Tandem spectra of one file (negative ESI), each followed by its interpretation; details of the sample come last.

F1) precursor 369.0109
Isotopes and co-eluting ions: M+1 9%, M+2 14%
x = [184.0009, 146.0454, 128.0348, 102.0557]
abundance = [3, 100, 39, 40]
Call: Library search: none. No confident formula. RT = 6.1 min Energy setting: 35.

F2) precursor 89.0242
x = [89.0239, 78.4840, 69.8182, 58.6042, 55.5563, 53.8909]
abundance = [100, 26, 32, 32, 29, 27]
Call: Ion formula probably C3H5O3-. A better scan would help confirm this. RT = 6.1 min Energy setting: 35.

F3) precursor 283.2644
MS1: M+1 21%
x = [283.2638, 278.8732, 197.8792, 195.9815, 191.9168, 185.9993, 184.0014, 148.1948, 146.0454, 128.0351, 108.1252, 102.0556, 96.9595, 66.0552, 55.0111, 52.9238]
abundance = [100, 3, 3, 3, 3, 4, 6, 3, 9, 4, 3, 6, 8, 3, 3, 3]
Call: Ion formula probably C18H35O2-. RT = 6.1 min Energy setting: 35.

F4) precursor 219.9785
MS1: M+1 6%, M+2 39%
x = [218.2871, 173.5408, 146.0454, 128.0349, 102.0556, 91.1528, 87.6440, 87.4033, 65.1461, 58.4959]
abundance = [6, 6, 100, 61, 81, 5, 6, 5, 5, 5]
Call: Ion formula probably C3H8ClNO6P-. This ion alone may not settle the call. Some main peaks are unassigned, so the spectrum may be mixed. RT = 6.1 min Energy setting: 35.

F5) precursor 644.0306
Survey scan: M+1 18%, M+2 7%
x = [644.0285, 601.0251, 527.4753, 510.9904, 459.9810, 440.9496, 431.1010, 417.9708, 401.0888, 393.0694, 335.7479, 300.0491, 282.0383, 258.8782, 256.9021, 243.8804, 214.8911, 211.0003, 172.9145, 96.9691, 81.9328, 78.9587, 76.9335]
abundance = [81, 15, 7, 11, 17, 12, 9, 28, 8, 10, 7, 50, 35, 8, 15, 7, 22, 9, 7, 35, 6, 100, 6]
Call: Reads as inorganic or metal-containing ion. (p = 0.80). RT = 6.1 min Energy setting: 35.

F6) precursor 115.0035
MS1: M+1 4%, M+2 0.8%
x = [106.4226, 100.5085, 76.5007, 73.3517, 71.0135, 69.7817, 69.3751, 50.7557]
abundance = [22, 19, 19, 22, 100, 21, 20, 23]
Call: Composition C4H3O4-; not identified further. A better scan would help confirm this. Some main peaks are unassigned, so the spectrum may be mixed. RT = 6.0 min Energy setting: 35.

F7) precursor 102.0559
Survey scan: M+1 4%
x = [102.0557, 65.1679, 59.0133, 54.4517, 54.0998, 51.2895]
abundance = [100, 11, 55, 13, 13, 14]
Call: Ion C4H8NO2-, likely [M-H]- of C4H9NO2; structure open. A better scan would help confirm this. (p = 0.89). RT = 6.0 min Energy setting: 35.
Structure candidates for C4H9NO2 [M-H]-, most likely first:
0.25 3-Aminobutanoic acid, CC(N)CC(=O)O
0.04 Dimethylglycine, CN(C)CC(=O)O
0.03 N-methyl-beta-alanine, CNCCC(=O)O
0.03 N-Ethylglycine, CCNCC(=O)O
0.65 none of these

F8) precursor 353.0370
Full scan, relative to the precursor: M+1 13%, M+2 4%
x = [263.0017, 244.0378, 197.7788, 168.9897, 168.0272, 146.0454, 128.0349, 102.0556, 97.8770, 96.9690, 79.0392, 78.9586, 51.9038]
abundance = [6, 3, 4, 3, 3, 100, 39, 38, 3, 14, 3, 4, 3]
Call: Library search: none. Tentative formulas, best first: C14H14N2O5PS- (score 0.11, explains 75%). RT = 6.1 min Energy setting: 35.

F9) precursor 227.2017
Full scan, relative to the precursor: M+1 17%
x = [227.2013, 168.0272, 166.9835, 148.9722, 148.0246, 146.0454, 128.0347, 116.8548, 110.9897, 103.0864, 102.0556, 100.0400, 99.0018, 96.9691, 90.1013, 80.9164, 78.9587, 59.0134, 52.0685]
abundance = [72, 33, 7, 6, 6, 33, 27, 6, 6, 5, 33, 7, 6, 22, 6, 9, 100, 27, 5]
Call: Ion formula probably C14H27O2-. Some main peaks are unassigned, so the spectrum may be mixed. RT = 6.1 min Energy setting: 35.

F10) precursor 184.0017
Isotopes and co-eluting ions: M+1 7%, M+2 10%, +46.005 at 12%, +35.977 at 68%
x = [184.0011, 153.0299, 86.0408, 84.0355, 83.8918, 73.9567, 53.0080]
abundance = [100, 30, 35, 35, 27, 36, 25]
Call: Ion formula probably C3H7NO6P-. This ion alone may not settle the call. Some main peaks are unassigned, so the spectrum may be mixed. RT = 6.1 min Energy setting: 35.

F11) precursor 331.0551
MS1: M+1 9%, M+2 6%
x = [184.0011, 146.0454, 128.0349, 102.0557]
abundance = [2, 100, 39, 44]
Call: Ion formula probably C8H16N2O10P-. This ion alone may not settle the call. (p = 0.72). RT = 6.0 min Energy setting: 35.

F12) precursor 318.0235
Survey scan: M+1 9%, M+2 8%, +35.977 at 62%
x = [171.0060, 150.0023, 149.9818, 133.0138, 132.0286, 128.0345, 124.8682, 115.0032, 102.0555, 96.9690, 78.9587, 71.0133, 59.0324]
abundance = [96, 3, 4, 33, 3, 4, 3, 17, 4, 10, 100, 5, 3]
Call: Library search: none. Tentative formulas, best first: C7H13NO11P- (score 0.87, explains 82%). Top candidate: [M-H]- of C7H14NO11P. RT = 6.1 min Energy setting: 35.

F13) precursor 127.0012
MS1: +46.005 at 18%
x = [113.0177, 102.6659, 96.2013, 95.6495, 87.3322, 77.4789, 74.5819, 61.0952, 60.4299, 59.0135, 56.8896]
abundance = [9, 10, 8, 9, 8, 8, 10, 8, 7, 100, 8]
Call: Ion C3H4NaO4-, likely [M+Na-2H]- of C3H6O4; structure open. This ion alone may not settle the call. (p = 0.82). RT = 6.0 min Energy setting: 35.

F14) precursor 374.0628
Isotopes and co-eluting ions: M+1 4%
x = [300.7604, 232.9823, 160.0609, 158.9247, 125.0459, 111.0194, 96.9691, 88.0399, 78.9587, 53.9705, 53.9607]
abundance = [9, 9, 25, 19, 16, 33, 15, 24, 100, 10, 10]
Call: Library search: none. No confident formula. RT = 6.0 min Energy setting: 35.

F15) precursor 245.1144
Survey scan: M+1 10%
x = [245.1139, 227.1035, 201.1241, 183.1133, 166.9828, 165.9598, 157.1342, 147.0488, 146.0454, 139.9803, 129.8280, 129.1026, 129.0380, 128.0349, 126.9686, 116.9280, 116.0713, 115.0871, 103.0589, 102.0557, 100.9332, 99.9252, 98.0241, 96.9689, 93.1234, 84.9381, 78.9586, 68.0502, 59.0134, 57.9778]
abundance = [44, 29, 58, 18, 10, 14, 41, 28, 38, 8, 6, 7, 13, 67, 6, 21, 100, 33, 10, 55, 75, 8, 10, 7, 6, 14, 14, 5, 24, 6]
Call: [M-H]- of C10H18N2O5; a weak lead is Val-Glu, CC(C)C(N)C(=O)NC(CCC(=O)O)C(=O)O or something close to it. Class: Carboxylic acids and derivatives. (p = 0.61). RT = 6.1 min Energy setting: 35.

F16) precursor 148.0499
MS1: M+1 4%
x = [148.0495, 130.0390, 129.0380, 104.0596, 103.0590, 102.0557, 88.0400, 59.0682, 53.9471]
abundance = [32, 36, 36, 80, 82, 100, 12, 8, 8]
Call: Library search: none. No confident formula. Precursor loses H2O to 130.0390, CO2 to 104.0596. RT = 6.1 min Energy setting: 35.

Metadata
Sample origin: Vibrio cholerae
Instrument: Thermo Fusion Orbitrap
Sample: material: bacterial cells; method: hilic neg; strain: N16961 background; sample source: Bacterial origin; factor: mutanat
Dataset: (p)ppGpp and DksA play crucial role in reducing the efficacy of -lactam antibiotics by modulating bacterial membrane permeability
